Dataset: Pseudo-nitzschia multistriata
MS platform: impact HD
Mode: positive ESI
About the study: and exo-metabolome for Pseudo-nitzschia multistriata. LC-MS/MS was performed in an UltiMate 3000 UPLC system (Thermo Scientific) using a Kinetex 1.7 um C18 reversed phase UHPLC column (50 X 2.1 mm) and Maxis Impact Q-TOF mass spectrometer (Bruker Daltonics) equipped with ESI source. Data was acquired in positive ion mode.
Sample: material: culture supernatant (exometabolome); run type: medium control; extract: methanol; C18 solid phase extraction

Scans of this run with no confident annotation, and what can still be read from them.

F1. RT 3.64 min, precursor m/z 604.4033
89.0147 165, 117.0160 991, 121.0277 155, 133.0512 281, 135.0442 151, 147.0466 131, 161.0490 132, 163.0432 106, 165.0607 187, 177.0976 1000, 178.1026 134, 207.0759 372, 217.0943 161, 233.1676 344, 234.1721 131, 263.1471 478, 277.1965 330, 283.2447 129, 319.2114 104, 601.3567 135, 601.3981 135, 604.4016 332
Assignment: Low-mass fragments fit 133.0512 C6H5N4+.

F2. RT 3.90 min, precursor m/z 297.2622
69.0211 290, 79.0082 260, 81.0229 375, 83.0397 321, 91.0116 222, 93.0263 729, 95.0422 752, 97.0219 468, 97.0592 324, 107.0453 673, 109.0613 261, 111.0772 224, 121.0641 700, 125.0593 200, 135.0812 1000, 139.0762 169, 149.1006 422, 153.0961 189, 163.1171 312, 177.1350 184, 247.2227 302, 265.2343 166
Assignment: No annotation.

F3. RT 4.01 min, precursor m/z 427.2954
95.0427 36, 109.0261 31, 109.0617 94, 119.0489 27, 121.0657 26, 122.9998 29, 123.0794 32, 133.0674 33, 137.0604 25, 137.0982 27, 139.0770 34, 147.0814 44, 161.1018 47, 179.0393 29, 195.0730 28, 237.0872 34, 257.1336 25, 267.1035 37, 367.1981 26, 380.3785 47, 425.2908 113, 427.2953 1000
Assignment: Not annotated.

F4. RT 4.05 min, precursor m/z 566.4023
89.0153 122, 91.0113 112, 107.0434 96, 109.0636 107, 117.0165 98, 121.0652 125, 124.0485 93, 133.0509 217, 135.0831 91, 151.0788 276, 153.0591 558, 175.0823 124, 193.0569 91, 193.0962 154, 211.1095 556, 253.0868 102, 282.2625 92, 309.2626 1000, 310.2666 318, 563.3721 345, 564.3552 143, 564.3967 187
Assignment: Low-mass fragments fit 133.0509 C6H5N4+, 121.0652 C8H9O+.

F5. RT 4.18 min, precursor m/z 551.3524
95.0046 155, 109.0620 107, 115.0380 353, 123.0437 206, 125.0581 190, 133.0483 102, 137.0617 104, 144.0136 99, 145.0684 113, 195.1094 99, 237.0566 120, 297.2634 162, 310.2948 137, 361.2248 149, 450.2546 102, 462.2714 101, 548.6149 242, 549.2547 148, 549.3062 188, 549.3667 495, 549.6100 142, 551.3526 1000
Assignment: Low-mass fragments fit 123.0437 C7H7O2+.

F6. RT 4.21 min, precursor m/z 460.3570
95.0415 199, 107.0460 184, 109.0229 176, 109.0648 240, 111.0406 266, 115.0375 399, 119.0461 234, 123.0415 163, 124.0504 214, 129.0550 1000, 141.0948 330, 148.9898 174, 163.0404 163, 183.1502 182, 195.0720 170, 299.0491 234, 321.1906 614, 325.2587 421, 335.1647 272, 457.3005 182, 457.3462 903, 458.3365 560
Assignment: Low-mass fragments fit 129.0550 C6H9O3+, 124.0504 C5H6N3O+, 109.0648 C7H9O+.

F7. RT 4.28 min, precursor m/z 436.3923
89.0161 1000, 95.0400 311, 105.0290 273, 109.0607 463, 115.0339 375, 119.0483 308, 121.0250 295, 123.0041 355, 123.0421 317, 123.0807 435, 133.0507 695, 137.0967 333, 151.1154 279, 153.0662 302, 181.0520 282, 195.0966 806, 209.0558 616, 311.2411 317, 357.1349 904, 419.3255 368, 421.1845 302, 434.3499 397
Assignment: Low-mass fragments fit 153.0662 C7H9N2O2+, 133.0507 C6H5N4+, 123.0807 C8H11O+.

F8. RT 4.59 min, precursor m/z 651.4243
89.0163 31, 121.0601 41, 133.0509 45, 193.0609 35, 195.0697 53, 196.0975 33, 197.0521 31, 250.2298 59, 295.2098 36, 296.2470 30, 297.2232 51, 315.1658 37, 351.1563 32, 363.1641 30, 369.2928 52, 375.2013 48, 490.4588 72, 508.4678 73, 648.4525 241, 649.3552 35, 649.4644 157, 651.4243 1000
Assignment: Low-mass fragments fit 133.0509 C6H5N4+.
